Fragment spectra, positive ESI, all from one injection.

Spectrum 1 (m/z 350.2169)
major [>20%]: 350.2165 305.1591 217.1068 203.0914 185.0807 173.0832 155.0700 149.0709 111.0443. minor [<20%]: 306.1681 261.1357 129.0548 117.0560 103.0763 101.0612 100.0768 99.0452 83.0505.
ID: Losses from the precursor: C2H7N to 305.1591. Candidate ion formulas, none certain: C16H32NO7+ (93% of fragment height). Assuming C16H32NO7+: fragment formulas: 305.1591 C14H25O7+, 261.1357 C12H21O6+, 217.1068 C10H17O5+, 203.0914 C9H15O5+, 185.0807 C9H13O4+, 129.0548 C6H9O3+, 117.0560 C5H9O3+, 111.0443 C6H7O2+, 103.0763 C5H11O2+, 101.0612 C5H9O2+, 99.0452 C5H7O2+, 83.0505 C5H7O+. RT = 3.0 min

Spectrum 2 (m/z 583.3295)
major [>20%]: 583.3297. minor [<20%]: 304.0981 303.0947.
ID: Tentatively COCCOCCOCCOCCOCCOCCOCCOCCOCCOCCOCCOCCO (C25H52O13, [M+Na]+). Likely class: Organooxygen compounds. This ion alone may not settle the call. Confidence 0.65. RT = 2.8 min.
Annotated peaks: 303.0947 = C9H19O11+; 583.3297 = C25H52NaO13+ (precursor)

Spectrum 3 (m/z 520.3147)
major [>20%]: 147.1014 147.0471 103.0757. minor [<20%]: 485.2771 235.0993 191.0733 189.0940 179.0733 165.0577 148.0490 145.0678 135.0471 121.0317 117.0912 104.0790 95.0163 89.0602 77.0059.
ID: Best ion formula, uncertain: C22H50NO10S+. Confidence 0.85. RT = 2.9 min.
Annotated peaks: 95.0163 = C2H7O2S+; 103.0757 = C5H11O2+; 121.0317 = C4H9O2S+; 135.0471 = C5H11O2S+; 147.0471 = C6H11O2S+; 147.1014 = C7H15O3+; 165.0577 = C6H13O3S+; 179.0733 = C7H15O3S+; 191.0733 = C8H15O3S+

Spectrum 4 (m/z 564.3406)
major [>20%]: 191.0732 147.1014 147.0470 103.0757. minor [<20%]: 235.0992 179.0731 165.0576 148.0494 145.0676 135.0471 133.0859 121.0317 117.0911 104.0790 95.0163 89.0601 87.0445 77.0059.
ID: Best ion formula, uncertain: C24H54NO11S+. Confidence 0.86. RT = 3.0 min.
Annotated peaks: 77.0059 = C2H5OS+; 89.0601 = C4H9O2+; 95.0163 = C2H7O2S+; 103.0757 = C5H11O2+; 121.0317 = C4H9O2S+; 135.0471 = C5H11O2S+; 147.0470 = C6H11O2S+; 147.1014 = C7H15O3+; 165.0576 = C6H13O3S+; 191.0732 = C8H15O3S+

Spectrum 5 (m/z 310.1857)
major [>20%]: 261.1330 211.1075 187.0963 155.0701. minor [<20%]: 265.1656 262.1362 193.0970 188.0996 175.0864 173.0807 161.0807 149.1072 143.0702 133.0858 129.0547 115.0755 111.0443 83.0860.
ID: Composition C13H28NO7+; not identified further. Much of the strong signal is not assigned to this ion. RT = 2.8 min

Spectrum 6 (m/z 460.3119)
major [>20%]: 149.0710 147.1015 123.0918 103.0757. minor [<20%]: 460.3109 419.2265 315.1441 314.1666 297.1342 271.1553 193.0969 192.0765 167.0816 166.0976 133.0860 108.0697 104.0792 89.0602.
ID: Best ion formula, uncertain: C20H46NO10+. This ion alone may not settle the call. Confidence 0.83. RT = 3.0 min.
Annotated peaks: 89.0602 = C4H9O2+; 103.0757 = C5H11O2+; 133.0860 = C6H13O3+; 147.1015 = C7H15O3+; 460.3109 = C20H46NO10+ (precursor)

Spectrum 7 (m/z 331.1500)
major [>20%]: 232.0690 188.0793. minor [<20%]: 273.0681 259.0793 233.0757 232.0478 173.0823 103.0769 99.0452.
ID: Candidate ion formulas, none certain: C14H23N2O7+ (89% of fragment height). RT = 3.0 min

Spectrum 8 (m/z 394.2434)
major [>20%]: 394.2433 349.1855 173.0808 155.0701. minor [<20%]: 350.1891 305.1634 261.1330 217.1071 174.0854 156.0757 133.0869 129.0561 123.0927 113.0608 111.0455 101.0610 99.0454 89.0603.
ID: Best ion formula, uncertain: C18H36NO8+. This scan alone may not settle the call. Confidence 0.79. RT = 3.1 min.
Annotated peaks: 89.0603 = C4H9O2+; 111.0455 = C6H7O2+; 217.1071 = C10H17O5+; 261.1330 = C12H21O6+; 349.1855 = C16H29O8+; 394.2433 = C18H36NO8+ (precursor)

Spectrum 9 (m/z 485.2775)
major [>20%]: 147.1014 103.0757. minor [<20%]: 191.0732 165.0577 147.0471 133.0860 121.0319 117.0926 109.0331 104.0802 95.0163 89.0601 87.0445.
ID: Candidate ion formulas, none certain: C22H45O9S+ (91% of fragment height). The first would be C22H44O9S as [M+H]+. Assuming C22H45O9S+: peaks explained: 191.0732 C8H15O3S+, 147.1014 C7H15O3+, 147.0471 C6H11O2S+, 103.0757 C5H11O2+, 95.0163 C2H7O2S+, 89.0601 C4H9O2+. RT = 2.9 min

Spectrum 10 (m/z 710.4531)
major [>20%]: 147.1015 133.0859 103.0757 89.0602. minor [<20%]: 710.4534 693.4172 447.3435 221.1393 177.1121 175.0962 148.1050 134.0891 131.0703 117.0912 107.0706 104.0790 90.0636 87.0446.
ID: Tentatively COCCOCCOCCOCCOCCOCCOCCOCCOCCOCCOCCOCCOCCOCCOCCO (C31H64O16, [M+NH4]+). Likely class: Organooxygen compounds. Confidence 0.62. RT = 3.1 min.
Candidates for C31H64O16 [M+NH4]+, with the chance of each: COCCOCCOCCOCCOCCOCCOCCOCCOCCOCCOCCOCCOCCOCCOCCO, p=0.62; something else, p=0.38
Annotated peaks: 87.0446 = C4H7O2+; 89.0602 = C4H9O2+; 103.0757 = C5H11O2+; 117.0912 = C6H13O2+; 131.0703 = C6H11O3+; 133.0859 = C6H13O3+; 147.1015 = C7H15O3+; 177.1121 = C8H17O4+; 710.4534 = C31H68NO16+ (precursor)

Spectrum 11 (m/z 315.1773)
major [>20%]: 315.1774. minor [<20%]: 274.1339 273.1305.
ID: Best ion formula, uncertain: C14H28NaO6+. Confidence 0.54. RT = 3.0 min.
Annotated peaks: 273.1305 = C11H22NaO6+; 315.1774 = C14H28NaO6+ (precursor)

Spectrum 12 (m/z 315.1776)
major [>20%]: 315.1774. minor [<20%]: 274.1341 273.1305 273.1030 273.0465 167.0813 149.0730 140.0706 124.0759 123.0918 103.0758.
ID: Likely formula C14H28O6 ([M+Na]+, ion C14H28NaO6+). This ion alone may not settle the call. Confidence 0.78. RT = 3.1 min.
Annotated peaks: 103.0758 = C5H11O2+; 273.1305 = C11H22NaO6+; 315.1774 = C14H28NaO6+ (precursor)

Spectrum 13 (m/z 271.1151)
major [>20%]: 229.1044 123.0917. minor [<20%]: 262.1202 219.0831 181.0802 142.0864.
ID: Losses from the precursor: C2H2O to 229.1044. RT = 2.9 min

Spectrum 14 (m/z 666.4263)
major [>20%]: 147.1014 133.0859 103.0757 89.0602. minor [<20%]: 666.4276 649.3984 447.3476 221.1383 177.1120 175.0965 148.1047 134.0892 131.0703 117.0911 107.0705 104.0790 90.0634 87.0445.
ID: [M+NH4]+ of C29H60O15, probably COCCOCCOCCOCCOCCOCCOCCOCCOCCOCCOCCOCCOCCOCCO. Likely class: Organooxygen compounds. Confidence 0.72. RT = 3.0 min.
Candidates for C29H60O15 [M+NH4]+, with the chance of each: COCCOCCOCCOCCOCCOCCOCCOCCOCCOCCOCCOCCOCCOCCO, p=0.72; something else, p=0.28
Annotated peaks: 87.0445 = C4H7O2+; 89.0602 = C4H9O2+; 103.0757 = C5H11O2+ (*CCOCCOC); 117.0911 = C6H13O2+; 131.0703 = C6H11O3+; 133.0859 = C6H13O3+; 147.1014 = C7H15O3+ (*CCOCCOCCOC); 177.1120 = C8H17O4+; 666.4276 = C29H64NO15+ (precursor)

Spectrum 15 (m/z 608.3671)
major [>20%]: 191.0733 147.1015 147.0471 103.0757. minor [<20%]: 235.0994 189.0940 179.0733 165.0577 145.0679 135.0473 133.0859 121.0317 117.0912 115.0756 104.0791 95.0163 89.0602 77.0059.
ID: Best ion formula, uncertain: C26H58NO12S+. Confidence 0.85. RT = 3.0 min.
Annotated peaks: 89.0602 = C4H9O2+; 95.0163 = C2H7O2S+; 103.0757 = C5H11O2+; 117.0912 = C6H13O2+; 121.0317 = C4H9O2S+; 135.0473 = C5H11O2S+; 147.0471 = C6H11O2S+; 147.1015 = C7H15O3+; 165.0577 = C6H13O3S+; 191.0733 = C8H15O3S+; 235.0994 = C10H19O4S+

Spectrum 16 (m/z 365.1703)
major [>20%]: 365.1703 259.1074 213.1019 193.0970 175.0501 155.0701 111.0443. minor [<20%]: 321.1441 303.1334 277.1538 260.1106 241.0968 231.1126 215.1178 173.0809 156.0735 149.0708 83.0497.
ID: Likely formula C18H24N2O6 ([M+H]+, ion C18H25N2O6+). Confidence 0.89. RT = 3.0 min.
Annotated peaks: 83.0497 = C5H7O+; 111.0443 = C6H7O2+; 149.0708 = C8H9N2O+; 175.0501 = C9H7N2O2+; 193.0970 = C10H13N2O2+; 213.1019 = C13H13N2O+; 215.1178 = C13H15N2O+; 231.1126 = C13H15N2O2+; 259.1074 = C14H15N2O3+; 277.1538 = C15H21N2O3+; 303.1334 = C16H19N2O4+; 321.1441 = C16H21N2O5+; 365.1703 = C18H25N2O6+ (precursor)

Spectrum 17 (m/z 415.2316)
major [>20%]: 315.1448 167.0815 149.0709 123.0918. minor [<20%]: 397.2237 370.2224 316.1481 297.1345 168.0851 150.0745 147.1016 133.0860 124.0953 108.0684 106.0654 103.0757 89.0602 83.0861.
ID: Best ion formula, uncertain: C22H31N4O4+. Confidence 0.78. RT = 3.0 min.
Annotated peaks: 83.0861 = C6H11+; 103.0757 = C5H11O2+; 123.0918 = C7H11N2+; 149.0709 = C8H9N2O+; 167.0815 = C8H11N2O2+; 297.1345 = C16H17N4O2+; 315.1448 = C16H19N4O3+; 397.2237 = C22H29N4O3+

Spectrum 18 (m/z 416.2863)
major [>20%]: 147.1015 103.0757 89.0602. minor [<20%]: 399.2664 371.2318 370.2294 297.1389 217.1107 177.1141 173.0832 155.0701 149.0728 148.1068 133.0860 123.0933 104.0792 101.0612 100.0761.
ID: [M+NH4]+ of C18H38O9; a weak lead is COCCOCCOCCOCCOCCOCCOCCOCCOC or something close to it. Confidence 0.51. RT = 2.9 min.
Candidates for C18H38O9 [M+NH4]+, with the chance of each: COCCOCCOCCOCCOCCOCCOCCOCCOC, p=0.36; something else, p=0.64
Annotated peaks: 89.0602 = C4H9O2+; 103.0757 = C5H11O2+; 133.0860 = C6H13O3+; 147.1015 = C7H15O3+; 177.1141 = C8H17O4+

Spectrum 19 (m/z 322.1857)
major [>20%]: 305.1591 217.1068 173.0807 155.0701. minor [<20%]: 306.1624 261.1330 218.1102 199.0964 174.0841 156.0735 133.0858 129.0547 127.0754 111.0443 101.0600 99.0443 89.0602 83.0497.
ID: Tentatively 1,4,7,10,13-pentaoxacyclononadecane-14,19-dione, O=C1CCCCC(=O)OCCOCCOCCOCCO1 (C14H24O7, [M+NH4]+). Confidence 0.52. RT = 3.0 min.
Candidates for C14H24O7 [M+NH4]+, with the chance of each: 1,4,7,10,13-pentaoxacyclononadecane-14,19-dione, O=C1CCCCC(=O)OCCOCCOCCOCCO1, p=0.52; something else, p=0.48
Annotated peaks: 83.0497 = C5H7O+; 89.0602 = C4H9O2+; 111.0443 = C6H7O2+; 217.1068 = C10H17O5+; 261.1330 = C12H21O6+; 305.1591 = C14H25O7+

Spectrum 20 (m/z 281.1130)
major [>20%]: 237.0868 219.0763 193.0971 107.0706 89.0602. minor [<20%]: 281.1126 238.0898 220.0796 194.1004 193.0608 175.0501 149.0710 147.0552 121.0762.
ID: Best ion formula, uncertain: C13H17N2O5+. This scan alone may not settle the call. Confidence 0.82. RT = 3.0 min.
Candidates, with the chance of each: Cc1ccc(NC(=O)OCCO)cc1NC(=O)OCCO as [M+H-H2O]+, p=0.24; C=COC(=O)Nc1cc(NC(=O)OCCO)ccc1C as [M+H]+ (in silico), p=0.03; something else, p=0.73
Annotated peaks: 89.0602 = C4H9O2+; 107.0706 = C4H11O3+; 147.0552 = C8H7N2O+; 149.0710 = C8H9N2O+; 175.0501 = C9H7N2O2+; 193.0608 = C9H9N2O3+; 193.0971 = C10H13N2O2+; 219.0763 = C11H11N2O3+; 237.0868 = C11H13N2O4+; 281.1126 = C13H17N2O5+ (precursor)

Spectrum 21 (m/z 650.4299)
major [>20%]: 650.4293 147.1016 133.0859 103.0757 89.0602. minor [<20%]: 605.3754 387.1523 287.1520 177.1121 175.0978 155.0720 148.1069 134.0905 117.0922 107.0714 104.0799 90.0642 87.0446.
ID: Likely formula C29H60O14 ([M+NH4]+, ion C29H64NO14+). Likely class: Organooxygen compounds. Confidence 0.85. RT = 2.9 min.
Candidates for C29H60O14 [M+NH4]+, with the chance of each: CCOCCOCCOCCOCCOCCOCCOCCOCCOCCOCCOCCOCCOCCOC, p=0.30; something else, p=0.70
Annotated peaks: 87.0446 = C4H7O2+; 89.0602 = C4H9O2+; 103.0757 = C5H11O2+; 117.0922 = C6H13O2+; 133.0859 = C6H13O3+; 147.1016 = C7H15O3+; 177.1121 = C8H17O4+; 650.4293 = C29H64NO14+ (precursor)

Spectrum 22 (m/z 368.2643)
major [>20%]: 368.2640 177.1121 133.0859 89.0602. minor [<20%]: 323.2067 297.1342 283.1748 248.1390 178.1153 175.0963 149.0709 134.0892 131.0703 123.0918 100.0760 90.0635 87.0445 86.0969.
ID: By mass alone: 89.0602 C4H9O2+, 87.0445 C4H7O2+, 86.0969 C5H12N+. Candidate ion formulas, none certain: C17H38NO7+ (67% of fragment height). RT = 2.9 min

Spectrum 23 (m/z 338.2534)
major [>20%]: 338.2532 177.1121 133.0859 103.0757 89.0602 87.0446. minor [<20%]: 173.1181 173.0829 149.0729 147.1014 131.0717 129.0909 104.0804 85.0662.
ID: Best ion formula, uncertain: C16H36NO6+. Confidence 0.57. RT = 3.1 min.
Candidates for C16H32O6 [M+NH4]+, with the chance of each: C=CCOCCOCCOCCOCCOCCOC(C)C, p=0.13; C=CCOCCOCCOCCOCCOCCOCCC (in silico), p=0.09; something else, p=0.78
Annotated peaks: 85.0662 = C5H9O+; 87.0446 = C4H7O2+; 89.0602 = C4H9O2+; 103.0757 = C5H11O2+; 129.0909 = C7H13O2+; 131.0717 = C6H11O3+; 133.0859 = C6H13O3+; 147.1014 = C7H15O3+; 177.1121 = C8H17O4+; 338.2532 = C16H36NO6+ (precursor)

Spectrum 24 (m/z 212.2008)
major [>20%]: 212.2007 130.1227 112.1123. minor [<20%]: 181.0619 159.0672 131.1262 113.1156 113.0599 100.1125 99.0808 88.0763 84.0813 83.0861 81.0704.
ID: Likely formula C13H25NO ([M+H]+, ion C13H26NO+). Confidence 0.73. RT = 3.0 min.
Annotated peaks: 83.0861 = C6H11+; 100.1125 = C6H14N+; 112.1123 = C7H14N+; 130.1227 = C7H16NO+; 212.2007 = C13H26NO+ (precursor)

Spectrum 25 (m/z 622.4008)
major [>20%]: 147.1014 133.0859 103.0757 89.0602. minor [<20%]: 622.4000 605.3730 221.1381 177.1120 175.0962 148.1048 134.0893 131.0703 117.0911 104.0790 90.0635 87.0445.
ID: Tentatively COCCOCCOCCOCCOCCOCCOCCOCCOCCOCCOCCOCCOCCO (C27H56O14, [M+NH4]+). Likely class: Organooxygen compounds. Confidence 0.65. RT = 2.9 min.
Candidates for C27H56O14 [M+NH4]+, with the chance of each: COCCOCCOCCOCCOCCOCCOCCOCCOCCOCCOCCOCCOCCO, p=0.65; something else, p=0.35
Annotated peaks: 87.0445 = C4H7O2+; 89.0602 = C4H9O2+; 103.0757 = C5H11O2+; 117.0911 = C6H13O2+; 131.0703 = C6H11O3+; 133.0859 = C6H13O3+; 147.1014 = C7H15O3+; 177.1120 = C8H17O4+; 605.3730 = C27H57O14+; 622.4000 = C27H60NO14+ (precursor)

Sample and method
Sample origin: Homo sapiens
Instrument: Q Exactive
Preparation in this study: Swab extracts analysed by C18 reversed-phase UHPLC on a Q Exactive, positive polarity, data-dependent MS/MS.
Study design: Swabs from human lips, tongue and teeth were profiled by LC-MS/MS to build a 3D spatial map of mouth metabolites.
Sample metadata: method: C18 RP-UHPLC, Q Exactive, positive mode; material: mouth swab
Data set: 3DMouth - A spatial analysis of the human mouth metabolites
Tags: Human, Swab, Mouth, Teeth
